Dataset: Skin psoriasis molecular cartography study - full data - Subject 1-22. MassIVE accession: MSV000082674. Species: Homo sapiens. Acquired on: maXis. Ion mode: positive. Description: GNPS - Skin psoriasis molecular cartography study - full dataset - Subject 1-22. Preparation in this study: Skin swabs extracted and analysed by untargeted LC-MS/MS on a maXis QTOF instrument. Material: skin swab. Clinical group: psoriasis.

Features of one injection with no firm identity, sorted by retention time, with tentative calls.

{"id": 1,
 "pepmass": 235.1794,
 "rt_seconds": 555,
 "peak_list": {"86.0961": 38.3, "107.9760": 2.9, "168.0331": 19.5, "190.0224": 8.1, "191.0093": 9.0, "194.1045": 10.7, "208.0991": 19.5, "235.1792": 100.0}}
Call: Tentative composition C14H23N2O+.

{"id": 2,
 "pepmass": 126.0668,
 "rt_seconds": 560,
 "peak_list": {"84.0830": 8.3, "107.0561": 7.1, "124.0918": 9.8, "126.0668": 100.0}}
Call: Tentative composition C5H8N3O+. A better scan would help confirm this.

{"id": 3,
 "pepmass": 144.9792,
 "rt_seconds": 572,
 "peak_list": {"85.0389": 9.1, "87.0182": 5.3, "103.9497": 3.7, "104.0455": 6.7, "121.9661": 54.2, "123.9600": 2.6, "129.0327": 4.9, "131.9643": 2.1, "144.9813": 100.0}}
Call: Reads as inorganic or metal-containing ion. A better scan would help confirm this.

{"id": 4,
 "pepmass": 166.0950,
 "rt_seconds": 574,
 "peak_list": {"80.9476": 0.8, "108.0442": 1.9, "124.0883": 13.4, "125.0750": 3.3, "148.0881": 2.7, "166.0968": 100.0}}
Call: Likely formula C8H11N3O ([M+H]+, ion C8H12N3O+).

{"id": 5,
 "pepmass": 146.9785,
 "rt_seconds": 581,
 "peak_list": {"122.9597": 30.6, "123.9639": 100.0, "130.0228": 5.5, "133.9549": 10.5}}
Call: Reads as inorganic or metal-containing ion.

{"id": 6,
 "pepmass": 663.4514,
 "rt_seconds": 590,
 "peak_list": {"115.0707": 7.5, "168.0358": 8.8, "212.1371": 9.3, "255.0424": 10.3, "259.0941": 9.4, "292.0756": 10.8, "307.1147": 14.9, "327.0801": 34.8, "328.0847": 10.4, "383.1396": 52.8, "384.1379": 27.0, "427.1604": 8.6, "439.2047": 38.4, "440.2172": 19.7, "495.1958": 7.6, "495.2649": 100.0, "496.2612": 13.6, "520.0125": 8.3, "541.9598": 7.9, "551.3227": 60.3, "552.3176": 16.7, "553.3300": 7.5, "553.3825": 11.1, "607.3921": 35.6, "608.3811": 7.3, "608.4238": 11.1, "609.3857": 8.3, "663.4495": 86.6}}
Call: [M+H]+ of C42H63O4P; best candidate, uncertain: Tris(2,4-di-tert-butylphenyl)phosphate, CC(C)(C)c1ccc(OP(=O)(Oc2ccc(C(C)(C)C)cc2C(C)(C)C)Oc2ccc(C(C)(C)C)cc2C(C)(C)C)c(C(C)(C)C)c1.
Assigned peaks: 663.4495 = precursor | 607.3921 = C38H56O4P+ (loss of C4H8) | 553.3825 = C35H54O3P+ | 495.2649 = C30H40O4P+ | 439.2047 = C26H32O4P+ | 383.1396 = C22H24O4P+
Possible structures for C42H63O4P [M+H]+ (probability): Tris(2,4-di-tert-butylphenyl)phosphate, CC(C)(C)c1ccc(OP(=O)(Oc2ccc(C(C)(C)C)cc2C(C)(C)C)Oc2ccc(C(C)(C)C)cc2C(C)(C)C)c(C(C)(C)C)c1 (0.50) | tris(2,5-ditert-butylphenyl) phosphate, CC(C)(C)c1ccc(C(C)(C)C)c(OP(=O)(Oc2cc(C(C)(C)C)ccc2C(C)(C)C)Oc2cc(C(C)(C)C)ccc2C(C)(C)C)c1 (0.05) | tris(3,4-ditert-butylphenyl) phosphate, CC(C)(C)c1ccc(OP(=O)(Oc2ccc(C(C)(C)C)c(C(C)(C)C)c2)Oc2ccc(C(C)(C)C)c(C(C)(C)C)c2)cc1C(C)(C)C (0.05) | tris(2,3-ditert-butylphenyl) phosphate, CC(C)(C)c1cccc(OP(=O)(Oc2cccc(C(C)(C)C)c2C(C)(C)C)Oc2cccc(C(C)(C)C)c2C(C)(C)C)c1C(C)(C)C (0.04) | tris(3,5-ditert-butylphenyl) phosphate, CC(C)(C)c1cc(OP(=O)(Oc2cc(C(C)(C)C)cc(C(C)(C)C)c2)Oc2cc(C(C)(C)C)cc(C(C)(C)C)c2)cc(C(C)(C)C)c1 (0.03) | something else (0.33)

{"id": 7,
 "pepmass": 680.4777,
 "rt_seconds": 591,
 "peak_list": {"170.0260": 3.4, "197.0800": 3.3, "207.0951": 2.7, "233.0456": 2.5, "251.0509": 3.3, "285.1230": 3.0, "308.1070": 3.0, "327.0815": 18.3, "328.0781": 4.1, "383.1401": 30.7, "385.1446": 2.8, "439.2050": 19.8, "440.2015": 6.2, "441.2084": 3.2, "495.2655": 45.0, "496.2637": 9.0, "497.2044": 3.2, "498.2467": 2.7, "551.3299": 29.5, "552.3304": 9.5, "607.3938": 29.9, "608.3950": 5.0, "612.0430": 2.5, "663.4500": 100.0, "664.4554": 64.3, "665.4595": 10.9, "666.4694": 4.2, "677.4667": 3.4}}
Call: [M+NH4]+ of C42H63O4P, probably Tris(2,4-di-tert-butylphenyl)phosphate, CC(C)(C)c1ccc(OP(=O)(Oc2ccc(C(C)(C)C)cc2C(C)(C)C)Oc2ccc(C(C)(C)C)cc2C(C)(C)C)c(C(C)(C)C)c1. Class: Organic phosphoric acids and derivatives.
Assigned peaks: 663.4500 = C42H64O4P+ (loss of NH3) | 607.3938 = C38H56O4P+ (loss of C4H11N) | 551.3299 = C34H48O4P+ | 496.2637 = C29H39NO4P+ | 495.2655 = C30H40O4P+ | 440.2015 = C25H31NO4P+ | 439.2050 = C26H32O4P+ | 383.1401 = C22H24O4P+
Possible structures for C42H63O4P [M+NH4]+ (probability): Tris(2,4-di-tert-butylphenyl)phosphate, CC(C)(C)c1ccc(OP(=O)(Oc2ccc(C(C)(C)C)cc2C(C)(C)C)Oc2ccc(C(C)(C)C)cc2C(C)(C)C)c(C(C)(C)C)c1 (0.76) | something else (0.24)

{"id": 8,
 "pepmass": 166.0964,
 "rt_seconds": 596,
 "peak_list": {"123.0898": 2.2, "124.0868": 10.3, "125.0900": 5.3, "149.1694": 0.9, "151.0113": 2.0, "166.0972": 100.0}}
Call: Likely formula C8H11N3O ([M+H]+, ion C8H12N3O+). A better scan would help confirm this.
Assigned peaks: 166.0972 = precursor | 124.0868 = C6H10N3+ (loss of C2H2O)
